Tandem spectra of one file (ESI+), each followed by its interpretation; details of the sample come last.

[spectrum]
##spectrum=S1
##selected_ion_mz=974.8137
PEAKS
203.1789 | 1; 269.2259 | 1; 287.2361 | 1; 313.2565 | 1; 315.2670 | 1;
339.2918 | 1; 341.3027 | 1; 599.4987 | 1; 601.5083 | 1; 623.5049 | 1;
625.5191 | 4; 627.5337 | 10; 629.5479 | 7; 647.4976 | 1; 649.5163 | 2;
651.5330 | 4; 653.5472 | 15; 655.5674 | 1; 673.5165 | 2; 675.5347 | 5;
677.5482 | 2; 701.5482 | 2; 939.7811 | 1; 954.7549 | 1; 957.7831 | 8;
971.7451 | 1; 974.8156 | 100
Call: Ion formula C63H108NO6+; adduct and structure open. RT 10.3 min.

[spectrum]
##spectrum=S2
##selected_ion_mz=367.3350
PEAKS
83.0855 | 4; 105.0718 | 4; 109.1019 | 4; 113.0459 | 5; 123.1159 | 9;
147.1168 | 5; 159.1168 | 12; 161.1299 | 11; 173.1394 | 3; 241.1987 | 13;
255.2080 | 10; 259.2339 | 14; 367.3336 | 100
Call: Fragments with one fitting formula: 159.1168 C12H15+, 147.1168 C11H15+, 109.1019 C8H13+, 83.0855 C6H11+. No confident formula. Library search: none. RT 10.4 min.

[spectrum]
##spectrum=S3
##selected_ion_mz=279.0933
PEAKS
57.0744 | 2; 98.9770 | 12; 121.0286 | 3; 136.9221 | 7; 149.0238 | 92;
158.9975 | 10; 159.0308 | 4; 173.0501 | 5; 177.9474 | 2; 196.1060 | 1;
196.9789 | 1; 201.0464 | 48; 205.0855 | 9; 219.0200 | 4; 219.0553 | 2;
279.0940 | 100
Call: Ion formula C18H16OP+; adduct and structure open. RT 13.3 min.

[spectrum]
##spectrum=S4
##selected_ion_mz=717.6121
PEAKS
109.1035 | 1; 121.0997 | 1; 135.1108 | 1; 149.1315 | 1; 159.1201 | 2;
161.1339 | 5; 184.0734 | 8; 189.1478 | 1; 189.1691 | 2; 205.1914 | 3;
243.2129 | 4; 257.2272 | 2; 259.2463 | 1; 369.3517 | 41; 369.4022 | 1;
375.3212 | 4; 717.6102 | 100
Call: Fragments with one fitting formula: 161.1339 C12H17+. Ranked ion formulas (unconfirmed): C44H81N2O5+ (score 0.24, explains 68%). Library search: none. RT 10.3 min.

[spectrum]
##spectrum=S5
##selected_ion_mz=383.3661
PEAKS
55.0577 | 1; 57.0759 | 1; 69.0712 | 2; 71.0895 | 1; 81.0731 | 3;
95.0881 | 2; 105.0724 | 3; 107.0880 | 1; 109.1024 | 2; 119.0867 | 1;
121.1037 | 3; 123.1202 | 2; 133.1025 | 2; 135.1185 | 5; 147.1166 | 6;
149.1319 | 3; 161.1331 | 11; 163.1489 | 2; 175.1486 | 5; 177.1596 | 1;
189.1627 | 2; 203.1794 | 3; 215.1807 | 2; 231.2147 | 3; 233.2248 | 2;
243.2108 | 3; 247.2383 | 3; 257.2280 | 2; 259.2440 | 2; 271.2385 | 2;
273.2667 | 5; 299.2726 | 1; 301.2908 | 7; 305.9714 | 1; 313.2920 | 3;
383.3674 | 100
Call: Ion formula C28H47+; adduct and structure open. RT 10.9 min.

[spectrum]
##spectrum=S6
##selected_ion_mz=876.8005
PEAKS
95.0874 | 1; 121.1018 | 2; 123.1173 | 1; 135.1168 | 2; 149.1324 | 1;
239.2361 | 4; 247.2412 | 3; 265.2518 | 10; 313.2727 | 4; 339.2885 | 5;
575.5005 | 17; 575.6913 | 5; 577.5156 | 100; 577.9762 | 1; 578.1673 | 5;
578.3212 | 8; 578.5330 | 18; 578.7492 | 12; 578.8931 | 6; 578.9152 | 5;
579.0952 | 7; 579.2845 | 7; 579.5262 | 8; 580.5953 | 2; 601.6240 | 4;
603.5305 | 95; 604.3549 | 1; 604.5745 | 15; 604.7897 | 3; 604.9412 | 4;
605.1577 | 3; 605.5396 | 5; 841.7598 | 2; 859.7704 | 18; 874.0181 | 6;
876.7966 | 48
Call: Ion formula C55H106NO6+; adduct and structure open. This scan alone may not settle the call. RT 10.6 min.

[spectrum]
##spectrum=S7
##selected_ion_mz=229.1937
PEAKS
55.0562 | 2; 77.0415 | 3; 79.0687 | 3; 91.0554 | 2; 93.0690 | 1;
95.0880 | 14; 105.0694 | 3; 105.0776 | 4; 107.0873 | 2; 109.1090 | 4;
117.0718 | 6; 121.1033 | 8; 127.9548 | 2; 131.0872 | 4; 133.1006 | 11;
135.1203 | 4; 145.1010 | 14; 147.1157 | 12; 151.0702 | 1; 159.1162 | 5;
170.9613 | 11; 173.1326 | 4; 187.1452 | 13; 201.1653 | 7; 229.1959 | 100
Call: Ion formula C17H25+; adduct and structure open. This scan alone may not settle the call. RT 10.9 min.

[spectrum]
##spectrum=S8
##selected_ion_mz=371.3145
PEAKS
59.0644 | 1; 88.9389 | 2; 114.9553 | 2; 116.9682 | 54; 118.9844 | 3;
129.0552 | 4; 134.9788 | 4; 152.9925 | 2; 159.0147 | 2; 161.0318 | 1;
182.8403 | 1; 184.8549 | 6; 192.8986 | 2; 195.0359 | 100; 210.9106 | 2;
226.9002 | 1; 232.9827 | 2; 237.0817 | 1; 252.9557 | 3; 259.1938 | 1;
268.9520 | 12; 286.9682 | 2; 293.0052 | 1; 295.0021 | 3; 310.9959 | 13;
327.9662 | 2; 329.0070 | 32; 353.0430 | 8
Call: Ion formula probably C22H43O4+. This spectrum alone may not be enough to confirm it. Much of the strong signal is not assigned to this ion. RT 13.4 min.

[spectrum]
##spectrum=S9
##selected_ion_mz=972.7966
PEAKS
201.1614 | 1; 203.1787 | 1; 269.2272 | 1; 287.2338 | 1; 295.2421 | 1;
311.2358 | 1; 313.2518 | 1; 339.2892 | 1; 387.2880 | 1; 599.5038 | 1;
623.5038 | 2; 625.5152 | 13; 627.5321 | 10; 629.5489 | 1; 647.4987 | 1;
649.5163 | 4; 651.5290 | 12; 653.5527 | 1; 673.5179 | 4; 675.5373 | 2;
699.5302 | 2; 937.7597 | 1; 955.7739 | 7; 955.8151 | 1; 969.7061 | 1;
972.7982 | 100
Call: Ion formula C63H104NO6+; adduct and structure open. The selected precursor is its M+2 isotope peak. RT 10.2 min.

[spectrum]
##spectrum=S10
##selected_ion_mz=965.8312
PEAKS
59.0635 | 3; 264.2706 | 1; 339.2878 | 1; 371.2877 | 1; 575.4956 | 3;
577.4961 | 1; 601.5212 | 9 <C39H69O4+>; 603.5343 | 9; 629.5358 | 1; 629.5517 | 1;
651.5301 | 12 <C38H71N2O6+>; 651.5612 | 4; 653.5607 | 8; 677.5287 | 3; 677.5699 | 1;
879.7478 | 3; 880.7458 | 100 <C56H98NO6+ (loss of C5H11N)>; 880.8135 | 4; 905.6458 | 1; 905.7390 | 1;
905.7716 | 4; 907.7643 | 2; 933.7820 | 2; 965.8193 | 67 <precursor>
Call: Ion formula probably C61H109N2O6+. Another ion of the same compound would help confirm this. RT 10.4 min.

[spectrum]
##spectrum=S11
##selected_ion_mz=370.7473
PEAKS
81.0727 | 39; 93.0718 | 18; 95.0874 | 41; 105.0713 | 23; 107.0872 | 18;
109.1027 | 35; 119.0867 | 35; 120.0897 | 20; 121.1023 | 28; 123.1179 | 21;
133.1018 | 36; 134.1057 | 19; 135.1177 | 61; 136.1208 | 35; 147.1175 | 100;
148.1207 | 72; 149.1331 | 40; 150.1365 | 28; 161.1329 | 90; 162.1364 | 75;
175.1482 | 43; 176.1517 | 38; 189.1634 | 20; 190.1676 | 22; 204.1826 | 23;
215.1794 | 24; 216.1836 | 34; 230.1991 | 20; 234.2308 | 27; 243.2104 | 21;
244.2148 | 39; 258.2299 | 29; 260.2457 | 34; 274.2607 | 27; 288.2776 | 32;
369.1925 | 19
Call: Fragments with one fitting formula: 161.1329 C12H17+, 149.1331 C11H17+, 147.1175 C11H15+, 135.1177 C10H15+, 133.1018 C10H13+, 123.1179 C9H15+, 121.1023 C9H13+, 119.0867 C9H11+. No confident formula. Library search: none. RT 10.7 min.

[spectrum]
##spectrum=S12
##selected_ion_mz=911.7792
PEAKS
59.0642 | 7; 147.1168 | 1; 163.1492 | 1; 243.2068 | 1; 245.2248 | 1;
261.2215 | 1 <C18H29O+>; 263.2371 | 2 <C18H31O+>; 265.2527 | 1; 319.2599 | 1 <C16H35N2O4+>; 335.2545 | 1;
337.2713 | 2 <C16H37N2O5+>; 339.2879 | 1; 543.4780 | 1; 573.4901 | 1 <C37H65O4+>; 589.5063 | 1;
590.5121 | 1; 597.4887 | 10; 599.5012 | 24 <C34H67N2O6+>; 601.5171 | 14; 613.5093 | 1;
614.5151 | 1 <C39H68NO4+>; 617.5261 | 1 <C38H69N2O4+>; 623.5032 | 1; 624.4995 | 1; 625.5173 | 1;
757.6415 | 1; 818.5163 | 1; 832.5271 | 1; 861.7230 | 1; 879.7355 | 5 <C56H97NO6+•>;
879.7782 | 1; 894.7386 | 2; 896.7712 | 1; 908.8732 | 1; 911.7798 | 100 <precursor>
Call: Ion formula probably C57H103N2O6+. Another ion of the same compound would help confirm this. RT 10.0 min.

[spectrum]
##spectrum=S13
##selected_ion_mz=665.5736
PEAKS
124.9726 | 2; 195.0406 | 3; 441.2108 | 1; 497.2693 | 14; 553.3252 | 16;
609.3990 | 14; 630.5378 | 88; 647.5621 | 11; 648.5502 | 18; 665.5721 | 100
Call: Neutral losses: NH3 to 648.5502, H2O + NH3 to 630.5378. Ranked ion formulas (unconfirmed): C42H73N4O2+ (score 0.38, explains 52%); C40H78N2O3P+ (score 0.15, explains 52%). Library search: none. RT 11.9 min.

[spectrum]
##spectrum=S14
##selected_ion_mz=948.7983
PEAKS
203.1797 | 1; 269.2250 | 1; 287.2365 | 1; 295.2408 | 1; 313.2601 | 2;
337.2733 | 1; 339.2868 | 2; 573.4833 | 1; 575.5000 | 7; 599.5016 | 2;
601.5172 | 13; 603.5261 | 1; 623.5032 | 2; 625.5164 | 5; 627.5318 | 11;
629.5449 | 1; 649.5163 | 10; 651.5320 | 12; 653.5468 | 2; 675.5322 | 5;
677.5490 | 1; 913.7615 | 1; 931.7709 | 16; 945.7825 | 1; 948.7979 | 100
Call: Ion formula C61H106NO6+; adduct and structure open. This scan alone may not settle the call. RT 10.2 min.

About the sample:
Organism listed for the study: Homo sapiens/Rattus norvegicus
Sample: method: QTOF positive mode
Project: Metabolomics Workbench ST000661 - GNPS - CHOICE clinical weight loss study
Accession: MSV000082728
